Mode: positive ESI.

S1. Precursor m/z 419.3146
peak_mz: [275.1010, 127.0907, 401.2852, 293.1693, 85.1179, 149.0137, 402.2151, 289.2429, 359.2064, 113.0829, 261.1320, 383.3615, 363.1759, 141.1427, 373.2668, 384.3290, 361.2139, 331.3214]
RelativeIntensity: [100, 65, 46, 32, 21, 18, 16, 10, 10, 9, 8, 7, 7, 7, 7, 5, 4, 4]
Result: Composition C26H43O4+; not identified further. This scan alone may not settle the call. Much of the strong signal is not assigned to this ion. Eluted at 13.9 min.

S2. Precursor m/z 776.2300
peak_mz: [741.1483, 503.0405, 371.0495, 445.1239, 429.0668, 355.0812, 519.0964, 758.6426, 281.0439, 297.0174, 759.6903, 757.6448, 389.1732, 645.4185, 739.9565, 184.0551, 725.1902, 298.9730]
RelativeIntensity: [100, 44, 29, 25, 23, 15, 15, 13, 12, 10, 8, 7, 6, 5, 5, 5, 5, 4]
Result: Reads as siloxane background ion. This scan alone may not settle the call. Eluted at 14.0 min.

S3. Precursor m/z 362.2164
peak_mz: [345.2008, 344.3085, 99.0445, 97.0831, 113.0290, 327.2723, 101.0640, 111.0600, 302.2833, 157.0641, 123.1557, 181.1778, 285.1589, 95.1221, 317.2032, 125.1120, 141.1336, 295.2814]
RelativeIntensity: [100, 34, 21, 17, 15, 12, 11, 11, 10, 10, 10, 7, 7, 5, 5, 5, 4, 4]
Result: Composition C17H32NO7+; not identified further. This scan alone may not settle the call. Eluted at 14.0 min.

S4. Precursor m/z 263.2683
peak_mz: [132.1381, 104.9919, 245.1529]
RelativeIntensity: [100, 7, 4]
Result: Best ion formula, uncertain: C14H35N2O2+. Eluted at 14.3 min.

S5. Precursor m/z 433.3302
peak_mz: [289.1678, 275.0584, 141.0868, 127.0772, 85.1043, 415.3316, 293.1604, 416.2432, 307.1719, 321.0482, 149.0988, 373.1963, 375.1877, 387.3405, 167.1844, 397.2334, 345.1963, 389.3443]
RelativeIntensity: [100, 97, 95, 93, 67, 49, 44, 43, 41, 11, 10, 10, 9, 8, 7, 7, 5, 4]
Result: Best ion formula, uncertain: C27H45O4+. This scan alone may not settle the call. Much of the strong signal is not assigned to this ion. Eluted at 14.4 min.

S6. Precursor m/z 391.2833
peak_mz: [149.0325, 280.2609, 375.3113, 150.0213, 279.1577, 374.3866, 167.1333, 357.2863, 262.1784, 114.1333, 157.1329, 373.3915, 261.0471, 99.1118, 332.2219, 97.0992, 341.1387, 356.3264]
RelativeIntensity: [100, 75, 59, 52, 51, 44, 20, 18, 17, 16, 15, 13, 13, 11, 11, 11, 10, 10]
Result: Best ion formula, uncertain: C24H39O4+. Much of the strong signal is not assigned to this ion. Eluted at 14.4 min.

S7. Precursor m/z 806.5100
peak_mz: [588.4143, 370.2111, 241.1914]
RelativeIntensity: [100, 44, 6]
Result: Best ion formula, uncertain: C48H69N3NaO6+. This scan alone may not settle the call. Eluted at 14.6 min.
Structure candidates for C48H69N3O6 [M+Na]+, most likely first: Irganox 3114, CC(C)(C)c1cc(Cn2c(=O)n(Cc3cc(C(C)(C)C)c(O)c(C(C)(C)C)c3)c(=O)n(Cc3cc(C(C)(C)C)c(O)c(C(C)(C)C)c3)c2=O)cc(C(C)(C)C)c1O (0.24) | other (0.76)

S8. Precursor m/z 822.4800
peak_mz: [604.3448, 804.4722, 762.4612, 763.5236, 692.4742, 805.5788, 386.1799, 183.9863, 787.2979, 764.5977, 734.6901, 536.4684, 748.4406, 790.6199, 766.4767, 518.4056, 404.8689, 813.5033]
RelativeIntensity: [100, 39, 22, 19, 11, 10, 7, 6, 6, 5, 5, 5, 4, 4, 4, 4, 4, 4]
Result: Best ion formula, uncertain: C48H69KN3O6+. This ion alone may not settle the call. Eluted at 14.6 min.

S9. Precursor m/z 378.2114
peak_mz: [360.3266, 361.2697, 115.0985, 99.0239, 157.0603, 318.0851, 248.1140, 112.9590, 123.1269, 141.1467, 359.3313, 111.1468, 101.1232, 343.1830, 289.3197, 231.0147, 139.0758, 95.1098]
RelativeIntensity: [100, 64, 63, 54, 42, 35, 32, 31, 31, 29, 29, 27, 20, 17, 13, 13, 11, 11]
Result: Fragments with one fitting formula: 157.0603 C6H9N2O3+, 139.0758 C8H11O2+. Eluted at 14.6 min.

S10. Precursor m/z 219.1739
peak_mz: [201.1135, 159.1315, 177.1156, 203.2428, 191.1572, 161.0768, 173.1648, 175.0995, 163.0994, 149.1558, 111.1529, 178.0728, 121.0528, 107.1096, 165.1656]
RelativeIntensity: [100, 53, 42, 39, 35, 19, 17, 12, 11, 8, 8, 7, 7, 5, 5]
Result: Best ion formula, uncertain: C15H23O+. This scan alone may not settle the call. Much of the strong signal is not assigned to this ion. Eluted at 14.7 min.

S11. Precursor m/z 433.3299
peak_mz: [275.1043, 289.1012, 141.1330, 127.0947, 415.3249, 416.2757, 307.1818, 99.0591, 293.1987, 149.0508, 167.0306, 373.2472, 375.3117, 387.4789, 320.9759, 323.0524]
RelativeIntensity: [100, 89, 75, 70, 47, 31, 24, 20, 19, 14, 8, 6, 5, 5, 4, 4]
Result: Best ion formula, uncertain: C27H45O4+. This scan alone may not settle the call. Much of the strong signal is not assigned to this ion. Eluted at 14.8 min.

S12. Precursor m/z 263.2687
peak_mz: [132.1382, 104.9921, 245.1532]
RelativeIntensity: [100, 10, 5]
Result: Best ion formula, uncertain: C14H35N2O2+. Eluted at 15.0 min.

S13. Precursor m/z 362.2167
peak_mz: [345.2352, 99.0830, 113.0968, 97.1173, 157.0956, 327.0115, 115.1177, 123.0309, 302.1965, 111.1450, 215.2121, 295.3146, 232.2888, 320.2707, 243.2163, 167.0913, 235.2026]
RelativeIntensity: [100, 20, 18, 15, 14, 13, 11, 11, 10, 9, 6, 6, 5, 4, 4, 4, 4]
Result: Composition C17H32NO7+; not identified further. This scan alone may not settle the call. Eluted at 15.0 min.

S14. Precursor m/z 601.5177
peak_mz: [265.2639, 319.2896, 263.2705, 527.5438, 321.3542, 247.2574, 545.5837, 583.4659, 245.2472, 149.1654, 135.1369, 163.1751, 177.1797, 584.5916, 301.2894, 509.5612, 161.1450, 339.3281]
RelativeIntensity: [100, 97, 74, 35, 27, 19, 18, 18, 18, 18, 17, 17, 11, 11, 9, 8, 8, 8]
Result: Best ion formula, uncertain: C39H69O4+. This scan alone may not settle the call. Eluted at 15.4 min.

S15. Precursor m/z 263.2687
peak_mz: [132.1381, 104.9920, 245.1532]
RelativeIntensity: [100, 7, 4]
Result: Best ion formula, uncertain: C14H35N2O2+. Eluted at 15.5 min.

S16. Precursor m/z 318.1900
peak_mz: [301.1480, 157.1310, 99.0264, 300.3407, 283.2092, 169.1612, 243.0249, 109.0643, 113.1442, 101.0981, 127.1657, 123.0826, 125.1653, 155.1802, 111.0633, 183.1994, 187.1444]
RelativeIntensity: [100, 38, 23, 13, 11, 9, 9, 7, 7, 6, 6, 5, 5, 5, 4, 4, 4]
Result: Composition C15H28NO6+; not identified further. This scan alone may not settle the call. Much of the strong signal is not assigned to this ion. Eluted at 15.5 min.

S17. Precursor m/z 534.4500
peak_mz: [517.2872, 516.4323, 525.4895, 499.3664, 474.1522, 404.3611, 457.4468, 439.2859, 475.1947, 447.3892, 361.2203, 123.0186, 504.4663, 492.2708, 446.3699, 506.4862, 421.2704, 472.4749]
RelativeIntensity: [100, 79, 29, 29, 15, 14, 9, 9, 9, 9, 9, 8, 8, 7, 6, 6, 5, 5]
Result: Best ion formula, uncertain: C33H60NO4+. Eluted at 15.8 min.

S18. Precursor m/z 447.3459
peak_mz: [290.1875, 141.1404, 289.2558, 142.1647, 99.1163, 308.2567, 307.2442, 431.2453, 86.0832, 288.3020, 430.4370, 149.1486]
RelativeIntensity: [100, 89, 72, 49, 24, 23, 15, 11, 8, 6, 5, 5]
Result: Best ion formula, uncertain: C28H47O4+. Much of the strong signal is not assigned to this ion. Eluted at 15.8 min.

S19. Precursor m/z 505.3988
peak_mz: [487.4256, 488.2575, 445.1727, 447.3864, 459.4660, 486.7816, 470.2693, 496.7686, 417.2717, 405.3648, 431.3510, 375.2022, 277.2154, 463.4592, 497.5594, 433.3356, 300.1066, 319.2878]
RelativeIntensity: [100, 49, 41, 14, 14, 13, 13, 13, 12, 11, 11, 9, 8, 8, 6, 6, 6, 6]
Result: Best ion formula, uncertain: C30H53N2O4+. This scan alone may not settle the call. Eluted at 15.8 min.

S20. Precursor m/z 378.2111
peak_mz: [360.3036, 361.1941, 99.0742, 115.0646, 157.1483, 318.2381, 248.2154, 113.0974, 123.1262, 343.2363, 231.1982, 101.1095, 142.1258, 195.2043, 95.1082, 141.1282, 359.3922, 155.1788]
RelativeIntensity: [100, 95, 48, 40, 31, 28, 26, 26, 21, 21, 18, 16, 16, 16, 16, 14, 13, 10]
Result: Fragments with one fitting formula: 155.1788 C11H23+. Eluted at 15.8 min.

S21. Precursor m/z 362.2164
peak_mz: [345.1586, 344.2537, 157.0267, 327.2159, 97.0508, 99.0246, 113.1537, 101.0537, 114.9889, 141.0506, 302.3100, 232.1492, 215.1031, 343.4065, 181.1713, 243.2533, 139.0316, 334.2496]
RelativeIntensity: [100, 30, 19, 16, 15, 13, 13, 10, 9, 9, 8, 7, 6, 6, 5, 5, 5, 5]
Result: Composition C17H32NO7+; not identified further. This scan alone may not settle the call. Eluted at 15.9 min.

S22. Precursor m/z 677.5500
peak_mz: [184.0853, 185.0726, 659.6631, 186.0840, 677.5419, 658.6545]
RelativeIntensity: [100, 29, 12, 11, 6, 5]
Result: Best ion formula, uncertain: C37H76N2O6P+. The selected precursor is its M+2 isotope peak. Eluted at 16.2 min.

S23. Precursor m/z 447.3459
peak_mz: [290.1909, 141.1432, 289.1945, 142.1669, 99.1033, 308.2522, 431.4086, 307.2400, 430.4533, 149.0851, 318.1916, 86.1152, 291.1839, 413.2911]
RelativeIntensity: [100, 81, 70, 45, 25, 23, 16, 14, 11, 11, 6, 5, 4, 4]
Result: Best ion formula, uncertain: C28H47O4+. This scan alone may not settle the call. Much of the strong signal is not assigned to this ion. Eluted at 16.2 min.

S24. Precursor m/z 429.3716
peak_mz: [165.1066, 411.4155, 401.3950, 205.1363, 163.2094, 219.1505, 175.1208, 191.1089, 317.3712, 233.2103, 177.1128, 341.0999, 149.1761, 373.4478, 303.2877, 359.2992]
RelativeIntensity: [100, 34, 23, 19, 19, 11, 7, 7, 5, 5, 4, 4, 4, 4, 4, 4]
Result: Composition C29H49O2+; not identified further. This scan alone may not settle the call. Much of the strong signal is not assigned to this ion. Eluted at 16.2 min.

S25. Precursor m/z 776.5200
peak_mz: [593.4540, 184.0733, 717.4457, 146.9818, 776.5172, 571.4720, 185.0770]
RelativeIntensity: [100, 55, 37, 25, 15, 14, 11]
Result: Fragments: 717.4457 C39H67NaO8P+, 571.4720 C37H63O4+, 146.9818 C2H5NaO4P+. Tentatively the lipid PC 34:4 (C42H76NO8P, [M+Na]+). Eluted at 16.6 min.

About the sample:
Sample origin: Homo sapiens
Acquired on: LTQ Velos ETD
Study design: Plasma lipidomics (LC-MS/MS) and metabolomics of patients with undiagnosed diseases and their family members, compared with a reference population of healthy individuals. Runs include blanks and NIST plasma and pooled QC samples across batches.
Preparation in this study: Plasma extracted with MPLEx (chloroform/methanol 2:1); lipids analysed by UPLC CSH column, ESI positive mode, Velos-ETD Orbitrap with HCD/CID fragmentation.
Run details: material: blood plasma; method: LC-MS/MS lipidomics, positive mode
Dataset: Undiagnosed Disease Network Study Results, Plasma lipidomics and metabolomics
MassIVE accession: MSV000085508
